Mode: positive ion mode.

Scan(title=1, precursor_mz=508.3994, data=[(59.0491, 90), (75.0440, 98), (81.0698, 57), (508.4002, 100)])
Tentative composition C30H54NO5+. A better scan would help confirm this.
Annotated peaks: m/z 59.0491 C3H7O+; m/z 75.0440 C3H7O2+; m/z 81.0698 C6H9+; m/z 508.4002 C30H54NO5+ precursor
Possible structures for C30H50O5 [M+NH4]+ (probability): C=C(C)C1CCC2(C)C(CCC3C(C4(C)CCC(O)(C(C)(C)O)O4)CCC32C)C1(C)CCC(=O)O, p=0.16; none of these, p=0.84

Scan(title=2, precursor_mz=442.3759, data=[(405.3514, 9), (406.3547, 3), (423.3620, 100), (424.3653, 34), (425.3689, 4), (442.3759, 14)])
The ion is C30H49O2+. The selected precursor is its M+1 isotope peak.

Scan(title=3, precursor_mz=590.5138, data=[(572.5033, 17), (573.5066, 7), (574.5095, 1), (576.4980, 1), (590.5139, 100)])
Tentative composition C37H68NO4+.
Annotated peaks: m/z 572.5033 C37H66NO3+ (H2O lost); m/z 576.4980 C36H66NO4+ (CH2 lost); m/z 590.5139 C37H68NO4+ precursor

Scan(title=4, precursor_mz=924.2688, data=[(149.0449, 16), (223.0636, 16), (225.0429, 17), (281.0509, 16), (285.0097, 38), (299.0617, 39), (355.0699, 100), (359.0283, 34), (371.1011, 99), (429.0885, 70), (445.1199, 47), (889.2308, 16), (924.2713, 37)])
Mass differences fit H2O + NH3 to 889.2308. By mass alone: 149.0449 C5H9O5+. Formula: undetermined. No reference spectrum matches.

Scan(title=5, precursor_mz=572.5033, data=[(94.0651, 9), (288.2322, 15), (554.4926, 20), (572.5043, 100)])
Likely formula C37H65NO3 ([M+H]+, ion C37H66NO3+).
Annotated peaks: m/z 94.0651 C6H8N+; m/z 288.2322 C19H30NO+; m/z 554.4926 C37H64NO2+ (H2O lost); m/z 572.5043 C37H66NO3+ precursor
Possible structures for C37H65NO3 [M+H]+ (probability): 31-anilino-31-oxohentriacontanoic acid, O=C(O)CCCCCCCCCCCCCCCCCCCCCCCCCCCCCC(=O)Nc1ccccc1, p=0.33; CCCCCCCCCCCCCCCCCC(=O)OC1CC2(C)C3CCC4(C)CCCC4C3CCC2N(C)C1=O, p=0.04; none of these, p=0.63

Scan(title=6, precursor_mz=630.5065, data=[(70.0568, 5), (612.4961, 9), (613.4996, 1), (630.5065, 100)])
Tentative composition C37H69NNaO5+.
Annotated peaks: m/z 612.4961 C37H67NNaO4+ (H2O lost); m/z 630.5065 C37H69NNaO5+ precursor

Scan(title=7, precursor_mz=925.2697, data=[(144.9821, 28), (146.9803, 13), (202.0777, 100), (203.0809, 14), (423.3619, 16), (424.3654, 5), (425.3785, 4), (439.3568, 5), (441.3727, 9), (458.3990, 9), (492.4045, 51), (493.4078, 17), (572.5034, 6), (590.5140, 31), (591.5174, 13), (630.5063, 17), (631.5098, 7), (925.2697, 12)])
Likely siloxane background ion. A better scan would help confirm this.

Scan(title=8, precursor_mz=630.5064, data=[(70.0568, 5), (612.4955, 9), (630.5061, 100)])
Tentative composition C37H69NNaO5+.
Annotated peaks: m/z 612.4955 C37H67NNaO4+ (H2O lost); m/z 630.5061 C37H69NNaO5+ precursor

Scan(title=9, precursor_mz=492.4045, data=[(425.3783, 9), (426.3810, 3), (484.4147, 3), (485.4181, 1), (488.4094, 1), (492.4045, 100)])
The ion is C30H54NO4+. A better scan would help confirm this.

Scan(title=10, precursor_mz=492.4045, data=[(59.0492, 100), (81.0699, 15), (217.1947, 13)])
The ion is C30H54NO4+. A better scan would help confirm this.
Annotated peaks: m/z 59.0492 C3H7O+; m/z 81.0699 C6H9+; m/z 217.1947 C16H25+

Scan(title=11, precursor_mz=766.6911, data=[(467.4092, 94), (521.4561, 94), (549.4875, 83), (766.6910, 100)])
Tentative composition C47H92NO6+.
Annotated peaks: m/z 467.4092 C29H55O4+; m/z 521.4561 C33H61O4+; m/z 549.4875 C35H65O4+; m/z 766.6910 C47H92NO6+ precursor

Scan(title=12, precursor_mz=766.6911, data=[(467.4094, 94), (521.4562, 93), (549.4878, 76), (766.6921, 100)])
Tentative composition C47H92NO6+.
Annotated peaks: m/z 467.4094 C29H55O4+; m/z 521.4562 C33H61O4+; m/z 549.4878 C35H65O4+; m/z 766.6921 C47H92NO6+ precursor

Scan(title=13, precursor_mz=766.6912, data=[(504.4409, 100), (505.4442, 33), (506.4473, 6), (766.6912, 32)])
The ion is C47H92NO6+. A better scan would help confirm this.

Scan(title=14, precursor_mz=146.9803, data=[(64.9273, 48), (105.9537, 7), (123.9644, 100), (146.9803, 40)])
Likely inorganic or metal-containing ion.

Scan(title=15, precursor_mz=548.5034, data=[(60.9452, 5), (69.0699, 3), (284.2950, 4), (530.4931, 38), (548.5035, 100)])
Tentative composition C35H66NO3+.
Annotated peaks: m/z 69.0699 C5H9+; m/z 284.2950 C18H38NO+; m/z 530.4931 C35H64NO2+ (H2O lost); m/z 548.5035 C35H66NO3+ precursor
